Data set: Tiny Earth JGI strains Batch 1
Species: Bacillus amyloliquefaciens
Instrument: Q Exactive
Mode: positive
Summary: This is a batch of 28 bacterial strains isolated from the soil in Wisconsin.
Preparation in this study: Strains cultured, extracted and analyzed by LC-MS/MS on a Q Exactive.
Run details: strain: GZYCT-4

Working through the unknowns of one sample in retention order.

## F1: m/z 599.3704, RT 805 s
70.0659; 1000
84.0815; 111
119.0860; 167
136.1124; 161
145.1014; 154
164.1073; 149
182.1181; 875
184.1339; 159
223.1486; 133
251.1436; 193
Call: Ion formula probably C34H51N2O7+. (p = 0.78)

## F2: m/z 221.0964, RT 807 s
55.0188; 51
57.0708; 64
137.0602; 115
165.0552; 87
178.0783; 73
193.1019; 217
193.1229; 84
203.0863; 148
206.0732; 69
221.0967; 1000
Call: Mass differences fit H2O to 203.0863, CO to 193.1019. Peaks explained: 203.0863 C16H11+, 193.1019 C15H13+, 55.0188 C3H3O+. Ion formula probably C16H13O+. (p = 0.90)

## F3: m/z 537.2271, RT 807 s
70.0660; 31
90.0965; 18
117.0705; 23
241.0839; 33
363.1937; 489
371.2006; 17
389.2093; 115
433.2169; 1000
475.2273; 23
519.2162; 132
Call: Mass differences fit H2O to 519.2162. Ranked ion formulas (unconfirmed): C27H38O9P+ (score 0.60, explains 72%). Top candidate: [M+H]+ of C27H37O9P. Under C27H38O9P+: peaks explained: 519.2162 C27H36O8P+, 433.2169 C24H34O5P+, 389.2093 C19H34O6P+, 363.1937 C17H32O6P+. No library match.

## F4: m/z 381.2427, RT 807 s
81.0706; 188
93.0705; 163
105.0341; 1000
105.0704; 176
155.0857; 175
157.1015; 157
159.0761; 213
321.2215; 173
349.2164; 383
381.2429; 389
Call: Mass differences fit CH4O to 349.2164, C2H4O2 to 321.2215. By mass alone: 157.1015 C12H13+, 155.0857 C12H11+, 105.0704 C8H9+, 93.0705 C7H9+, 81.0706 C6H9+. No formula scored well. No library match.

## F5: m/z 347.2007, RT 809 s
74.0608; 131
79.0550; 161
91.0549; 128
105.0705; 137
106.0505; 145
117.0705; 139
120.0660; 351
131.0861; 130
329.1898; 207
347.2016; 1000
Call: Mass differences fit H2O to 329.1898. Ranked ion formulas (unconfirmed): C16H31N2O4S+ (score 0.57, explains 96%). Top candidate: [M+H]+ of C16H30N2O4S. Under C16H31N2O4S+: fragment formulas: 329.1898 C16H29N2O3S+, 120.0660 C4H10NO3+. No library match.

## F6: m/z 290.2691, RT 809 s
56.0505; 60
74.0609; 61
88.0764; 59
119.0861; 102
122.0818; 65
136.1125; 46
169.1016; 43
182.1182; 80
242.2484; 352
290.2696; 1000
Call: Ion formula probably C16H36NO3+. This scan alone may not settle the call. (p = 0.84).
Chance of each structure for C16H32O3 [M+NH4]+: 16-hydroxypalmitic acid, O=C(O)CCCCCCCCCCCCCCCO 8% | hydroxyhexadecanoate, CCCCCCCCCCCCCCC(O)C(=O)O 3% | other 89%

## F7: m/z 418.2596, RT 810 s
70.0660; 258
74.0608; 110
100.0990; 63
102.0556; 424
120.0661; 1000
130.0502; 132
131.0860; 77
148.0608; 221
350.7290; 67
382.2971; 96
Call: Assigned ions: 148.0608 C5H10NO4+, 120.0661 C4H10NO3+, 102.0556 C4H8NO2+, 70.0660 C4H8N+. Ion formula probably C24H36NO5+. (p = 0.81)

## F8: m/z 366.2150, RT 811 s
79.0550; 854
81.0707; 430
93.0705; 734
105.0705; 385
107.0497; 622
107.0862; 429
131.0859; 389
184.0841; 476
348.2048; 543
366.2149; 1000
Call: Mass differences fit H2O to 348.2048. By mass alone: 131.0859 C10H11+, 107.0862 C8H11+, 107.0497 C7H7O+, 105.0705 C8H9+, 93.0705 C7H9+, 81.0707 C6H9+, 79.0550 C6H7+. No formula scored well. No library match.
